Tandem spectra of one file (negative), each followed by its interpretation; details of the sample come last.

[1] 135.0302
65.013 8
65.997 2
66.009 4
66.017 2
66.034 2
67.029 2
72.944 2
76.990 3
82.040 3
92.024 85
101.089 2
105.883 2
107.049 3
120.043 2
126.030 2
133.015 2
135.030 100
Ion formula probably C5H3N4O-. This scan alone may not settle the call. Estimated probability 0.87. The spectrum may be mixed. RT 500 s. Energy setting: 35.
Peak assignments: 135.030: C5H3N4O- (precursor) | 92.024: C4H2N3- (loss of HNCO) | 65.013: C3HN2- (loss of C2H2N2O)

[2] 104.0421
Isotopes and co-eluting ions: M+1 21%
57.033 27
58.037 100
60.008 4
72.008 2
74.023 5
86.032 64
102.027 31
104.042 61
Neutral losses: H2O to 86.032, CH2O2 to 58.037. RT 502 s. Energy setting: 35.

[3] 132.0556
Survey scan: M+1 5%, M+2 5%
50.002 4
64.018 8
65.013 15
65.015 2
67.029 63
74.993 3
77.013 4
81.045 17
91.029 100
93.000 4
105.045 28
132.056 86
Ion formula probably C7H6N3-. This spectrum alone may not be enough to confirm it. Estimated probability 0.58. RT 500 s. Energy setting: 35.
Peak assignments: 132.056: C7H6N3- (precursor) | 105.045: C6H5N2- (loss of HCN) | 91.029: C5H3N2- (loss of C2H3N) | 67.029: C3H3N2- (loss of C4H3N) | 65.013: C3HN2- (loss of C4H5N) | 64.018: C4H2N- (loss of C3H4N2)

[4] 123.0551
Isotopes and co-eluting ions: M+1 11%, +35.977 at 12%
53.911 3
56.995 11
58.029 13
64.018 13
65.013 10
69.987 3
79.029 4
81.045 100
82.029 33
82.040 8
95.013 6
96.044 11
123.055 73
Neutral losses: HCN to 96.044, C2H2O to 81.045. Small ions: 82.029 C4H4NO-, 81.045 C4H5N2-. RT 509 s. Energy setting: 35.

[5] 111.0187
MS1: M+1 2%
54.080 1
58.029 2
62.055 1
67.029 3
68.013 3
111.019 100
Neutral losses: HNCO to 68.013, CO2 to 67.029. Small ions: 68.013 C3H2NO-, 67.029 C3H3N2-. RT 499 s. Energy setting: 35.

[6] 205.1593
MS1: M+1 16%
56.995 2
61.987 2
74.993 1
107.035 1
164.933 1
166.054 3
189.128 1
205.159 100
Ion formula probably C14H21O-. RT 511 s. Energy setting: 35.

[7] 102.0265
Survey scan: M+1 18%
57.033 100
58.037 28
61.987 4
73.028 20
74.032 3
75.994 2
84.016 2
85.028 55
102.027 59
No confident match or formula. RT 503 s. Energy setting: 35.

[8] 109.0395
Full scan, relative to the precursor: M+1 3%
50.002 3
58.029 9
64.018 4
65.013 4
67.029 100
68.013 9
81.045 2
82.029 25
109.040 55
Neutral losses: HCN to 82.029, C2H2O to 67.029. Small ions: 82.029 C4H4NO-, 68.013 C3H2NO-, 67.029 C3H3N2-. RT 504 s. Energy setting: 35.

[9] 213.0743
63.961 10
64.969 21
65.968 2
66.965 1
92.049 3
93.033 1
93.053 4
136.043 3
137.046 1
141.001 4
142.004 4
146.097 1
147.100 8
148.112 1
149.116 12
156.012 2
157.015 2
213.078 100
Small ions: 92.049 C6H6N-. The spectrum may be mixed. RT 494 s. Energy setting: 35.

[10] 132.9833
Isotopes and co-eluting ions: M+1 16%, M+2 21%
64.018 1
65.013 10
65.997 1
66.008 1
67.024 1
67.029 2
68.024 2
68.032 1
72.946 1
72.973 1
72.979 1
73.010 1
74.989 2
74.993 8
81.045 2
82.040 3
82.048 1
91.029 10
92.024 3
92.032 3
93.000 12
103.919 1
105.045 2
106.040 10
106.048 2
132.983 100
Not annotated. RT 511 s. Energy setting: 35.

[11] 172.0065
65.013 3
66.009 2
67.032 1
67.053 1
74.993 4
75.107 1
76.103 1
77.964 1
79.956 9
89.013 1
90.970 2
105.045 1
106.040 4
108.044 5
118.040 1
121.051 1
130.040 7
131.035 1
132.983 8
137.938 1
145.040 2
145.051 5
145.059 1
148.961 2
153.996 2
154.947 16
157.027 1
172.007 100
Likely inorganic or metal-containing ion. This scan alone may not settle the call. Estimated probability 0.78. RT 510 s. Energy setting: 35.

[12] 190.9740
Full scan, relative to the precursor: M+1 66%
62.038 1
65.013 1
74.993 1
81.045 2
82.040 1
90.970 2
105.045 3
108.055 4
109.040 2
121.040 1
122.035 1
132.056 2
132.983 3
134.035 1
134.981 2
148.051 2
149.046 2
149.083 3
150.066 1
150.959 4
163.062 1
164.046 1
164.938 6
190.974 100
Likely inorganic or metal-containing ion. This scan alone may not settle the call. Estimated probability 0.78. RT 508 s. Energy setting: 35.

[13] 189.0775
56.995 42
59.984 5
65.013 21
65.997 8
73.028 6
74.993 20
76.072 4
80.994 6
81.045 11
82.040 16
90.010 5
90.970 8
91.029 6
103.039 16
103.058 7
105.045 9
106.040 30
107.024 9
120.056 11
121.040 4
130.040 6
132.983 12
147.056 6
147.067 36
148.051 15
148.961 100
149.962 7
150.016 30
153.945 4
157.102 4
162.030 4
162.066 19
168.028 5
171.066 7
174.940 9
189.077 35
Neutral losses: C2H2O to 147.067. Small ions: 105.045 C6H5N2-, 103.039 C4H7O3-, 91.029 C5H3N2-, 81.045 C4H5N2-, 73.028 C3H5O2-. RT 497 s. Energy setting: 35.

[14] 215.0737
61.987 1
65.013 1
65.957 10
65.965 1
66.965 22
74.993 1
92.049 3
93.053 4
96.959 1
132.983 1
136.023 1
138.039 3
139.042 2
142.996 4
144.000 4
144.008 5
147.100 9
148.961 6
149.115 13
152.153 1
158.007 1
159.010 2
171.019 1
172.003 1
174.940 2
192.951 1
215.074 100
Neutral losses: C4H8 to 159.010. RT 494 s. Energy setting: 35.

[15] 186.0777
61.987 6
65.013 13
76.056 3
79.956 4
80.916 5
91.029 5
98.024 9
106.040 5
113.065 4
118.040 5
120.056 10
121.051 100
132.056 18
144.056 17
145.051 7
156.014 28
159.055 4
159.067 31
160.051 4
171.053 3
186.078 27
Ion C9H8N5-, likely [M-H]- of C9H9N5; structure open. This scan alone may not settle the call. Estimated probability 0.92. RT 497 s. Energy setting: 35.
Peak assignments: 186.078: C9H8N5- (precursor) | 159.067: C8H7N4- (loss of HCN) | 145.051: C7H5N4- (loss of C2H3N) | 144.056: C8H6N3- (loss of CH2N2) | 132.056: C7H6N3- (loss of C2H2N2) | 121.051: C5H5N4- (loss of C4H3N) | 120.056: C6H6N3- (loss of C3H2N2) | 118.040: C6H4N3- (loss of C3H4N2) | 106.040: C5H4N3- (loss of C4H4N2) | 91.029: C5H3N2- (loss of C4H5N3) | 65.013: C3HN2-

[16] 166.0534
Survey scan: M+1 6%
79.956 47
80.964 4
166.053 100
Likely inorganic or metal-containing ion. This scan alone may not settle the call. Estimated probability 0.78. RT 498 s. Energy setting: 35.

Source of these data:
Acquired on: Q Exactive
Study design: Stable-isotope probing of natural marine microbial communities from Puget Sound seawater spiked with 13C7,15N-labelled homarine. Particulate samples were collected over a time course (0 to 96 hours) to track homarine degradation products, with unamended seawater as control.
Method: HILIC negative mode DDA
Material: standard mix of compounds in water
Run type: standard
Sample: sample source: Standards; chromatography: HILIC; SeQuant ZIC- pHILIC (150 x 2.1mm,5um)
Dataset: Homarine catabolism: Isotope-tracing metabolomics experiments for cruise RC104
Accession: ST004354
